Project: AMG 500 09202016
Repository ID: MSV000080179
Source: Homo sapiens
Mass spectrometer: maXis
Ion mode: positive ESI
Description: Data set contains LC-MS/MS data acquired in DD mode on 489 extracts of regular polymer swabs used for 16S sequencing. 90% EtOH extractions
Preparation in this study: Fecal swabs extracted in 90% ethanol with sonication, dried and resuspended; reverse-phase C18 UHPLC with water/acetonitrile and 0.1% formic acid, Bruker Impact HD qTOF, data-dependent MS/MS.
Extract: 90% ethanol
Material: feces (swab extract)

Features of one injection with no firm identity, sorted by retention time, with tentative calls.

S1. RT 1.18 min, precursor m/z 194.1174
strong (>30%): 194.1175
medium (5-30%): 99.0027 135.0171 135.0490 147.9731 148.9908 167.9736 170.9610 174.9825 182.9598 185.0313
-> Tentative composition C11H16NO2+.

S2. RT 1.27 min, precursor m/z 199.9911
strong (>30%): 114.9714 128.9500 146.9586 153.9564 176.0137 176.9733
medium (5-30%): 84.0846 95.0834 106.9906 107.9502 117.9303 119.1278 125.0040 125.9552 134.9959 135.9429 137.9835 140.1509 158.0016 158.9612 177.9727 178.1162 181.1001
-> Likely inorganic or metal-containing ion.

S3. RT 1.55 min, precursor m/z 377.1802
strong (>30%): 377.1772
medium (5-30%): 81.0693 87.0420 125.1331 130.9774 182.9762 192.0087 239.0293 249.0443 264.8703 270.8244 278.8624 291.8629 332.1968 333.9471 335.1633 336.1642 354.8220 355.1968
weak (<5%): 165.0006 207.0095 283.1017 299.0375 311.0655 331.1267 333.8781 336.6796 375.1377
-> Small ions: 125.1331 C9H17+, 81.0693 C6H9+. Formula: undetermined. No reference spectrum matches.

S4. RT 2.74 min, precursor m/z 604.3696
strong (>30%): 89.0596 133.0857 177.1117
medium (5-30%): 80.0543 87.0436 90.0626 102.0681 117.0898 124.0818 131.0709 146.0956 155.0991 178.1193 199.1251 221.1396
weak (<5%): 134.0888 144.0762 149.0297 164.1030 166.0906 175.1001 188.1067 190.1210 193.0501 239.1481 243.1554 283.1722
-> Small ions: 131.0709 C6H11O3+, 89.0596 C4H9O2+, 87.0436 C4H7O2+. Formula: undetermined. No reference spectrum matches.

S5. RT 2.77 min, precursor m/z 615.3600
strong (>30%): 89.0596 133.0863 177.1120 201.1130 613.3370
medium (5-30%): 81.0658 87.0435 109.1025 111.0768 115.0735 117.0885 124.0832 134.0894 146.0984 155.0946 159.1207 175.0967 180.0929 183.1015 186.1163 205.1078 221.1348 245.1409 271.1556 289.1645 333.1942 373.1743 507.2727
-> Small ions: 133.0863 C6H13O3+, 89.0596 C4H9O2+, 87.0435 C4H7O2+. Formula: undetermined. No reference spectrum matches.

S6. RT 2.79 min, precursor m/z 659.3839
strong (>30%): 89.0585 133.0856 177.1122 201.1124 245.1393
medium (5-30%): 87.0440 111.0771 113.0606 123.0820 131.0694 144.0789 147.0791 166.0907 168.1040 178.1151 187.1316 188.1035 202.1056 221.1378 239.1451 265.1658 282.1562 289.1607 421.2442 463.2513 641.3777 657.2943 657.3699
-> Small ions: 113.0606 C6H9O2+, 87.0440 C4H7O2+. Formula: undetermined. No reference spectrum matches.

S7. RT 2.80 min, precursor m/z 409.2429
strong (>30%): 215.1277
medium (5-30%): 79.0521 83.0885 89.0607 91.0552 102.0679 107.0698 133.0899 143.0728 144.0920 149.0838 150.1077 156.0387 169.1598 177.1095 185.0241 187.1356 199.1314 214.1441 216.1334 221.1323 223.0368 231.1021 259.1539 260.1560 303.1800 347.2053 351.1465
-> Ion C19H37O9+, likely [M+H]+ of C19H36O9; structure open. A better scan would help confirm this.
Peak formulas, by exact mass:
  89.0607 = C4H9O2+
  91.0552 = C7H7+
  107.0698 = C4H11O3+
  169.1598 = C11H21O+
  215.1277 = C11H19O4+ (loss of C8H18O5)
  221.1323 = C17H17+ (loss of C2H20O9)
  259.1539 = C13H23O5+ (loss of C6H14O4)
  303.1800 = C15H27O6+ (loss of C4H10O3)
  347.2053 = C17H31O7+ (loss of C2H6O2)
Chance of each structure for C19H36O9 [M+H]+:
  O=C(O)CCCCCCCC(=O)OCCOCCOCCOCCOCCO (in silico) 16%
  other 84%

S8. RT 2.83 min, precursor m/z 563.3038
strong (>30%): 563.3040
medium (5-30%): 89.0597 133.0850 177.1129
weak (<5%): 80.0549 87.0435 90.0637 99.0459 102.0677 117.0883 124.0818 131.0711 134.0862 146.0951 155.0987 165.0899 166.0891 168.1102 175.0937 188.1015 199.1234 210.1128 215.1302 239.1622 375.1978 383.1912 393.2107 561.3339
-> Ion C25H48NaO12+, likely [M+Na]+ of C25H48O12; structure open. Another ion of the same compound would help confirm this.
Peak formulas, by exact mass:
  87.0435 = C4H7O2+
  89.0597 = C4H9O2+
  131.0711 = C6H11O3+
  133.0850 = C6H13O3+
  177.1129 = C8H17O4+
  239.1622 = C12H24NaO3+
  375.1978 = C16H32NaO8+ (loss of C9H16O4)
  383.1912 = C16H31O10+ (loss of C9H17NaO2)
  563.3040 = C25H48NaO12+ precursor

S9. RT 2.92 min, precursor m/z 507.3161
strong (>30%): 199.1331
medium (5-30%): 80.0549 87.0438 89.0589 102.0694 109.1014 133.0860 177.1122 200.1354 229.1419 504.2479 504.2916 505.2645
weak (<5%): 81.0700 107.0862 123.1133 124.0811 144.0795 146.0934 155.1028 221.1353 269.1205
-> Small ions: 109.1014 C8H13+, 89.0589 C4H9O2+, 87.0438 C4H7O2+. Formula: undetermined. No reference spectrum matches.

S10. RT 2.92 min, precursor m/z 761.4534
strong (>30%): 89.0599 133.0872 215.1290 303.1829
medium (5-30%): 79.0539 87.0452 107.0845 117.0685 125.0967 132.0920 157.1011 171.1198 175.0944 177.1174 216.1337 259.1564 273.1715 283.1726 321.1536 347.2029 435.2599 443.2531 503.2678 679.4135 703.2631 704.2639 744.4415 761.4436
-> Composition C35H69O17+; not identified further. A better scan would help confirm this.

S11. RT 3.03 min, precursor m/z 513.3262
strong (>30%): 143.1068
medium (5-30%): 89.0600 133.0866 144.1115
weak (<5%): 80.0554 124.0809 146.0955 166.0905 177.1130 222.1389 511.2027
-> [M+H]+ of C24H48O11; best candidate, uncertain: CCCCCC(=O)OCCOCCOCCOCCOCCOCCOCCOCCOCCO.
Peak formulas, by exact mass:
  89.0600 = C4H9O2+
  133.0866 = C6H13O3+
  143.1068 = C8H15O2+
  177.1130 = C8H17O4+
Chance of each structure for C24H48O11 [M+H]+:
  CCCCCC(=O)OCCOCCOCCOCCOCCOCCOCCOCCOCCO 54%
  other 46%

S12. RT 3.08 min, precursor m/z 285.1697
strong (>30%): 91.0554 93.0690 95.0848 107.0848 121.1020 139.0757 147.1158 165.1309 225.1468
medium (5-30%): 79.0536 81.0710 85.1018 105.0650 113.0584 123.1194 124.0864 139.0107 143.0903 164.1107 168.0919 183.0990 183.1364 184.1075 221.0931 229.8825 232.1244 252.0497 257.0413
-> Ion C15H25O5+, likely [M+H]+ of C15H24O5; structure open.

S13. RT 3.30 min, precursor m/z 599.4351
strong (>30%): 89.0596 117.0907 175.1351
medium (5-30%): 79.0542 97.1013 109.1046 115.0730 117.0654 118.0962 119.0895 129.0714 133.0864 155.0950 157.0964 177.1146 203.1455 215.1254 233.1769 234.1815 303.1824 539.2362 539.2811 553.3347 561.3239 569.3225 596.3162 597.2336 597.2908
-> [M+H]+ of C30H62O11; best candidate, uncertain: PPG (10), CC(O)COC(C)COC(C)COC(C)COC(C)COC(C)COC(C)COC(C)COC(C)COC(C)CO.
Peak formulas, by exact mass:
  79.0542 = C6H7+
  89.0596 = C4H9O2+
  97.1013 = C7H13+
  117.0907 = C6H13O2+
  133.0864 = C6H13O3+
Chance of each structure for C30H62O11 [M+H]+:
  PPG (10), CC(O)COC(C)COC(C)COC(C)COC(C)COC(C)COC(C)COC(C)COC(C)COC(C)CO 52%
  CC(O)COC(C)COC(C)COC(C)COC(C)COCC(C)OCC(C)OCC(C)OCC(C)OCC(C)O 18%
  other 30%

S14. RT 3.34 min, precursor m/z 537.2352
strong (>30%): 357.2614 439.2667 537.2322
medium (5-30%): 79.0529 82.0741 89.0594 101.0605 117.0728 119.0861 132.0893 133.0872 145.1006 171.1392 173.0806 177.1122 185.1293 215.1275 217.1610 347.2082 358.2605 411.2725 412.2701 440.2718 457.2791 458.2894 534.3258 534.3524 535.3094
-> Ion C22H42NaO11S+, likely [M+Na]+ of C22H42O11S; structure open. Likely class: Fatty Acyls. Another ion of the same compound would help confirm this.
Peak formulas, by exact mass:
  89.0594 = C4H9O2+
  101.0605 = C5H9O2+
  117.0728 = C6H13S+
  119.0861 = C9H11+
  145.1006 = C11H13+
  173.0806 = C8H13O4+
  177.1122 = C8H17O4+
  215.1275 = C11H19O4+
  217.1610 = C12H25OS+
  347.2082 = C17H31O7+ (loss of C5H11NaO4S)
  411.2725 = C21H40NaO6+ (loss of CH2O5S)
  439.2667 = C22H40NaO7+ (loss of H2O4S)
  457.2791 = C22H42NaO8+ (loss of SO3)
  537.2322 = C22H42NaO11S+ precursor

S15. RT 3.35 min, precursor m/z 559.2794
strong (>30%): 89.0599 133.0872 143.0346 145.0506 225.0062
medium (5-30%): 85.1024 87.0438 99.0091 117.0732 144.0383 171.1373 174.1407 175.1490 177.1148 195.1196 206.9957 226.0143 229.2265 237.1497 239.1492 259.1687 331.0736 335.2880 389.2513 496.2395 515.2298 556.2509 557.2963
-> Small ions: 89.0599 C4H9O2+, 87.0438 C4H7O2+. Formula: undetermined. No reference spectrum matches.

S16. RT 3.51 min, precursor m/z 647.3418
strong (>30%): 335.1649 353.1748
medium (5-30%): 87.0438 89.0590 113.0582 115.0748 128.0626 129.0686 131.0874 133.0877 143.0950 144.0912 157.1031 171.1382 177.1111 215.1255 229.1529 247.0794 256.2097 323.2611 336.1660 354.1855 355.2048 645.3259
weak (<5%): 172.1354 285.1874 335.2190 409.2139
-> Tentative composition C34H56NaO6S2+. Another ion of the same compound would help confirm this.
Peak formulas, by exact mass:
  87.0438 = C4H7O2+
  113.0582 = C4H10NaO2+
  115.0748 = C6H11O2+
  171.1382 = C10H19O2+
  215.1255 = C9H20NaO4+
  335.2190 = C18H32NaO4+

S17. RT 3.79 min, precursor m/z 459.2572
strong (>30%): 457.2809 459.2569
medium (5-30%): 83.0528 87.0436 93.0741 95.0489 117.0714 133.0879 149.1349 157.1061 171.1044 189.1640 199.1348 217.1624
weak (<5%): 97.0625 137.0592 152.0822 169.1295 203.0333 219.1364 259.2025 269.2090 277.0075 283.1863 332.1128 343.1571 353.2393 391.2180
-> Small ions: 87.0436 C4H7O2+. Formula: undetermined. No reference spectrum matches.

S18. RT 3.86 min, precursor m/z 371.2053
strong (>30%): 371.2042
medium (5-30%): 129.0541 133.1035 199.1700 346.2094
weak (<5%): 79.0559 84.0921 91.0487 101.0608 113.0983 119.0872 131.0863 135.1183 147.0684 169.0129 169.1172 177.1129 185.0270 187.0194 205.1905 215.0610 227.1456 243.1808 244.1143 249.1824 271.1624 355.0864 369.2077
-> Small ions: 131.0863 C10H11+, 101.0608 C5H9O2+. Formula: undetermined. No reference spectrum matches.

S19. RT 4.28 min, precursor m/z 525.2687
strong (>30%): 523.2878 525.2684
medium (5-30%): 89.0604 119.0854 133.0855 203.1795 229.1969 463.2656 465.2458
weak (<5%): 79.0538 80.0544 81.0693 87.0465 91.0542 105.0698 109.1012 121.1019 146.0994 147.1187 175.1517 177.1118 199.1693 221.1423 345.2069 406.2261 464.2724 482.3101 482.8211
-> Losses from the precursor: C2H4O2 to 465.2458. Small ions: 119.0854 C9H11+, 89.0604 C4H9O2+, 81.0693 C6H9+. Formula: undetermined. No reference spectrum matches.
